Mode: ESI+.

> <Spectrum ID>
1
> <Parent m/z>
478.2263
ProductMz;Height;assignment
478.226;100;C34H28N3+ (precursor)
386.164;36;C27H20N3+ (C7H8 lost)
299.095;3;
91.054;28;C7H7+
Ion formula probably C34H28N3+. Eluted at 5.1 min.
Structure candidates for C34H27N3 [M+H]+, most likely first: Nc1c2c(nc3c1c(-c1ccccc1)c(-c1ccccc1)n3Cc1ccccc1)-c1ccccc1CC2 10%; not listed 90%

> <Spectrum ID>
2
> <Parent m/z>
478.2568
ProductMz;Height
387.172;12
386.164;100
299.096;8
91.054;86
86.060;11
Small ions: 91.054 C7H7+, 86.060 C4H8NO+. No confident formula. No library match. Eluted at 5.2 min.

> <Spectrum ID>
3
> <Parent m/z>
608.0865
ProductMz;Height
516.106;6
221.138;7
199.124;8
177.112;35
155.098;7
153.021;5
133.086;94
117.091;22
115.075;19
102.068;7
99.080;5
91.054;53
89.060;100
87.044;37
Ranked ion formulas (unconfirmed): C17H28N3O17P2+ (86% of fragment height). Top candidate: [M+H]+ of C17H27N3O17P2. If C17H28N3O17P2+: fragments: 221.138 C10H21O5+, 177.112 C8H17O4+, 133.086 C6H13O3+, 117.091 C6H13O2+, 115.075 C6H11O2+, 99.080 C6H11O+, 91.054 C7H7+, 89.060 C4H9O2+, 87.044 C4H7O2+. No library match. Eluted at 5.2 min.

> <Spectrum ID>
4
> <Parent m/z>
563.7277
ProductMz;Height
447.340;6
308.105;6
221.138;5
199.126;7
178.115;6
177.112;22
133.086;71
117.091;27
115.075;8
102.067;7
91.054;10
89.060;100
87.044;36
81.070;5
Small ions: 133.086 C6H13O3+, 117.091 C6H13O2+, 115.075 C6H11O2+, 91.054 C7H7+, 89.060 C4H9O2+, 87.044 C4H7O2+, 81.070 C6H9+. No confident formula. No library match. Eluted at 5.3 min.

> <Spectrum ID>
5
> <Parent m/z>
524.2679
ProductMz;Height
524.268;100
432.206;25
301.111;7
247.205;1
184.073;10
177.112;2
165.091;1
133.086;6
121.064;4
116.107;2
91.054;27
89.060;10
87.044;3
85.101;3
Small ions: 133.086 C6H13O3+, 121.064 C8H9O+, 116.107 C6H14NO+, 91.054 C7H7+, 89.060 C4H9O2+, 87.044 C4H7O2+, 85.101 C6H13+. No confident formula. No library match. Eluted at 5.4 min.

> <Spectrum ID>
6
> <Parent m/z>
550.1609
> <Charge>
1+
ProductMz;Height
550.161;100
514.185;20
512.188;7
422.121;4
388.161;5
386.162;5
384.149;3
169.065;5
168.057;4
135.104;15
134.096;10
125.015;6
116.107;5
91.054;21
Neutral losses: HCl to 514.185. Small ions: 134.096 C9H12N+, 116.107 C6H14NO+, 91.054 C7H7+. No confident formula. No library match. Eluted at 5.4 min.

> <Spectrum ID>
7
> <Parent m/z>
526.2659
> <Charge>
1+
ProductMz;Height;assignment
526.266;100;C30H37N3NaO4+ (precursor)
434.203;23;C23H29N3NaO4+ (C7H8 lost)
341.304;6;
303.108;6;
227.200;3;C14H27O2+
184.073;1;C10H11NNaO+
155.010;2;
135.104;1;
133.086;2;
116.107;2;C6H14NO+
106.050;1;C3H8NO3+
91.054;27;C7H7+
89.060;3;
88.039;2;C3H6NO2+
Ion formula probably C30H37N3NaO4+. Eluted at 5.5 min.

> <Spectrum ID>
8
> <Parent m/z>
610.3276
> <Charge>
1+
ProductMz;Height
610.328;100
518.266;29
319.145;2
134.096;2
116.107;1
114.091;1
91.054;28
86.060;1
Small ions: 134.096 C9H12N+, 114.091 C6H12NO+, 91.054 C7H7+. Ranked ion formulas (unconfirmed): C35H49NO6P+ (100% of fragment height). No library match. Eluted at 5.5 min.

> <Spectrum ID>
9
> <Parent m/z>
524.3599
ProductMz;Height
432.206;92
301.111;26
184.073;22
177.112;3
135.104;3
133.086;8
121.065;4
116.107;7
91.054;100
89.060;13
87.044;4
Small ions: 133.086 C6H13O3+, 116.107 C6H14NO+, 91.054 C7H7+, 89.060 C4H9O2+. No confident formula. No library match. Eluted at 5.5 min.

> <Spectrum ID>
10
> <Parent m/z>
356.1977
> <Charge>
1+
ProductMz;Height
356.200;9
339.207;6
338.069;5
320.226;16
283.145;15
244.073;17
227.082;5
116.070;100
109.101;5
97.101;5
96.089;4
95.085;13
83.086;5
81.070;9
Small ions: 116.070 C5H10NO2+, 109.101 C8H13+, 97.101 C7H13+, 95.085 C7H11+, 83.086 C6H11+, 81.070 C6H9+. Ranked ion formulas (unconfirmed): C18H31NO4P+ (69% of fragment height). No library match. Eluted at 5.5 min.

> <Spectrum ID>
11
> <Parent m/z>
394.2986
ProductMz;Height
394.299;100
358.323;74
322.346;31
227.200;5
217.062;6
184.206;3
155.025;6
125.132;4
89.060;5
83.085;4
Neutral losses: HCl to 358.323. Small ions: 125.132 C9H17+, 89.060 C4H9O2+, 83.085 C6H11+. No confident formula. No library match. Eluted at 5.5 min.

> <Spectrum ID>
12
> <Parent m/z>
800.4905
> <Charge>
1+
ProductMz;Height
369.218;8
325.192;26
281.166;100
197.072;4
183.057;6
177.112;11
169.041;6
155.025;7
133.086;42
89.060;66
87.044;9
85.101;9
Small ions: 133.086 C6H13O3+, 89.060 C4H9O2+, 87.044 C4H7O2+, 85.101 C6H13+. No confident formula. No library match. Eluted at 5.7 min.

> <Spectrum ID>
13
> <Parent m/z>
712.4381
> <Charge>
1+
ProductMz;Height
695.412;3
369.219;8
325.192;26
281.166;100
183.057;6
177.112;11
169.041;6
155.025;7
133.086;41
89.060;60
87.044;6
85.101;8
Ranked ion formulas (unconfirmed): C34H67NO12P+ (100% of fragment height). If C34H67NO12P+: fragment formulas: 369.219 C20H34O4P+, 325.192 C18H30O3P+, 177.112 C8H17O4+, 133.086 C6H13O3+, 89.060 C4H9O2+, 87.044 C4H7O2+, 85.101 C6H13+. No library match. Eluted at 5.7 min.

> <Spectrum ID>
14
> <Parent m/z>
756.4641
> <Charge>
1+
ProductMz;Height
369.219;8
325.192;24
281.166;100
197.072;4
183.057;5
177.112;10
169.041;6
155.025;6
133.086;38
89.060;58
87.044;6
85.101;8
Small ions: 133.086 C6H13O3+, 89.060 C4H9O2+, 87.044 C4H7O2+, 85.101 C6H13+. Ranked ion formulas (unconfirmed): C36H71NO13P+ (100% of fragment height). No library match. Eluted at 5.7 min.

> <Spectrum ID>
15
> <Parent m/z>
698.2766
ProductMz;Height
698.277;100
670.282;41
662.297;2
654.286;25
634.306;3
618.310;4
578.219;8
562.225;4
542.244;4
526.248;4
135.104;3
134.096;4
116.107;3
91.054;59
Neutral losses: CO to 670.282, CO2 to 654.286. Small ions: 134.096 C9H12N+, 91.054 C7H7+. Ranked ion formulas (unconfirmed): C29H49NO16P+ (97% of fragment height). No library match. Eluted at 5.8 min.

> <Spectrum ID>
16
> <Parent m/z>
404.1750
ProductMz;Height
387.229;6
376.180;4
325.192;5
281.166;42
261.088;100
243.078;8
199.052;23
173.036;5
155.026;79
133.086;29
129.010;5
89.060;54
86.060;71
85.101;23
Small ions: 133.086 C6H13O3+, 89.060 C4H9O2+, 86.060 C4H8NO+, 85.101 C6H13+. No confident formula. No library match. Eluted at 5.8 min.

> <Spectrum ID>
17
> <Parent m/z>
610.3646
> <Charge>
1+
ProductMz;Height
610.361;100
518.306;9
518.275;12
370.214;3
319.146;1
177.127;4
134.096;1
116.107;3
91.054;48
Small ions: 116.107 C6H14NO+, 91.054 C7H7+. No confident formula. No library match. Eluted at 5.9 min.

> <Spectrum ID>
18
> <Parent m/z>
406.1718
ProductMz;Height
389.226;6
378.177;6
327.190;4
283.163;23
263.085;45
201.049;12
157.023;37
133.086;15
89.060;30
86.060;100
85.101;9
Small ions: 133.086 C6H13O3+, 89.060 C4H9O2+, 86.060 C4H8NO+, 85.101 C6H13+. No confident formula. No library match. Eluted at 5.9 min.

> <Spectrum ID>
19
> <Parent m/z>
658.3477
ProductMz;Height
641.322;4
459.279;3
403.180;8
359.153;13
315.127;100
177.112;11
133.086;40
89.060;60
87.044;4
Small ions: 133.086 C6H13O3+, 89.060 C4H9O2+. No confident formula. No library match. Eluted at 5.9 min.

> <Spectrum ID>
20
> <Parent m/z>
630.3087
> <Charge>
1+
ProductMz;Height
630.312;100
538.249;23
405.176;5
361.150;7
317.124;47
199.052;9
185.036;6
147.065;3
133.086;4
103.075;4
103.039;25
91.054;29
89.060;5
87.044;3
Small ions: 133.086 C6H13O3+, 103.075 C5H11O2+, 103.039 C4H7O3+, 91.054 C7H7+, 89.060 C4H9O2+, 87.044 C4H7O2+. No confident formula. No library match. Eluted at 5.9 min.

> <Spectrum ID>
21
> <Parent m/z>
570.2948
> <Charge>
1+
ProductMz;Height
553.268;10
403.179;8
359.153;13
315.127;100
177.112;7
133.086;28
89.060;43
Small ions: 133.086 C6H13O3+, 89.060 C4H9O2+. No confident formula. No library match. Eluted at 6.0 min.

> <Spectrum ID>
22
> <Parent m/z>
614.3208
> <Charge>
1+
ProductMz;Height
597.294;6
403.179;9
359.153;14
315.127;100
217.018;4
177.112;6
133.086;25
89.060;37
Small ions: 133.086 C6H13O3+, 89.060 C4H9O2+. No confident formula. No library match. Eluted at 6.0 min.

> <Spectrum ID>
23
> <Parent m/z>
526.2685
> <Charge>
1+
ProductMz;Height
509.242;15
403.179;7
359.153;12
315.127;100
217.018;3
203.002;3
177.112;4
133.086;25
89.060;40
Neutral losses: NH3 to 509.242. Small ions: 133.086 C6H13O3+, 89.060 C4H9O2+. No confident formula. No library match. Eluted at 6.0 min.

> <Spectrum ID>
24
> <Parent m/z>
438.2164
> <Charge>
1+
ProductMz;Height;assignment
421.190;17;C21H35Cl2O4+ (NH3 lost)
359.153;13;C19H29Cl2O2+ (C2H9NO2 lost)
315.127;100;
239.148;7;
217.018;4;
203.002;3;
188.986;5;C8H7Cl2O+
133.086;34;
89.060;69;
85.101;5;C6H13+
Likely formula C21H34Cl2O4 ([M+NH4]+, ion C21H38Cl2NO4+). Class: Benzene and substituted derivatives. Eluted at 6.1 min.
Structure candidates for C21H34Cl2O4 [M+NH4]+, most likely first: CCCCCCCCCc1cc(Cl)c(OCCOCCOCCO)c(Cl)c1 (in silico) 9%; CCCCCCCCCc1cc(Cl)cc(Cl)c1OCCOCCOCCO (in silico) 3%; not listed 88%

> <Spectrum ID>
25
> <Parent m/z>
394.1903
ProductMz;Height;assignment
377.164;7;C19H31Cl2O3+ (NH3 lost)
359.234;7;
315.127;45;C17H25Cl2O+ (C2H9NO2 lost)
251.023;21;C10H13Cl2O3+
195.122;50;
188.987;8;C8H7Cl2O+
177.112;4;
151.096;4;
133.086;21;
107.070;5;C4H11O3+
89.060;100;
85.101;7;C6H13+
Ion formula probably C19H34Cl2NO3+. Eluted at 6.1 min.

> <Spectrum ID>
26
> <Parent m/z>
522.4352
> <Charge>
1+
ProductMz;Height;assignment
447.346;9;
297.179;11;
184.073;24;C9H12O4+•
145.122;100;C8H17O2+
133.086;12;
131.070;9;C6H11O3+
123.117;8;C9H15+
104.107;10;
103.039;23;C4H7O3+
95.086;9;C7H11+
91.054;12;C7H7+
89.060;27;
87.044;23;C4H7O2+
84.081;8;
Likely formula C28H56O7 ([M+NH4]+, ion C28H60NO7+). This scan alone may not settle the call. Eluted at 6.1 min.

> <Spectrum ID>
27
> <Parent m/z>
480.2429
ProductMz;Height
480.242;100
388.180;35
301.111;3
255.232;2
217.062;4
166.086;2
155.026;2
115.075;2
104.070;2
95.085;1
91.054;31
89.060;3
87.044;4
Small ions: 115.075 C6H11O2+, 91.054 C7H7+, 89.060 C4H9O2+, 87.044 C4H7O2+. No confident formula. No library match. Eluted at 6.1 min.

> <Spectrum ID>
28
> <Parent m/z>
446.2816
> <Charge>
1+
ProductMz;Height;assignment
446.281;100;C27H41ClNO2+ (precursor)
354.219;34;C20H33ClNO2+ (C7H8 lost)
267.150;2;C16H24ClO+
218.154;5;C14H20NO+
176.106;1;
162.091;13;C10H12NO+
130.050;2;
128.070;2;C6H10NO2+
117.054;2;
109.065;2;C7H9O+
105.069;1;
105.033;1;
91.054;30;C7H7+
Tentatively Strepthonium A, CC(C)(C)CC(C)(C)c1ccc(OCCOCC[N+](C)(C)Cc2ccccc2)c(Cl)c1 (C27H41ClNO2, [M]+). Class: Benzene and substituted derivatives. Eluted at 6.2 min.
Structure candidates for C27H41ClNO2 [M]+, most likely first: Strepthonium A, CC(C)(C)CC(C)(C)c1ccc(OCCOCC[N+](C)(C)Cc2ccccc2)c(Cl)c1 61%; not listed 39%

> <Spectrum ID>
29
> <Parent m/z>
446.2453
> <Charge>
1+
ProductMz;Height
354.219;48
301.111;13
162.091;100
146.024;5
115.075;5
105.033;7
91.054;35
Small ions: 115.075 C6H11O2+, 91.054 C7H7+. Ranked ion formulas (unconfirmed): C25H37NO4P+ (92% of fragment height). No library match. Eluted at 6.2 min.

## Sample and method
Organism or sample type: Homo sapiens
MS platform: Q Exactive
Clinical group: no disease reported
Material: tooth powder
Method: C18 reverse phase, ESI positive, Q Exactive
Extract: methanol-water (1:1)
Project: phase2 1000 teeth
Keywords: Teeth, Stains
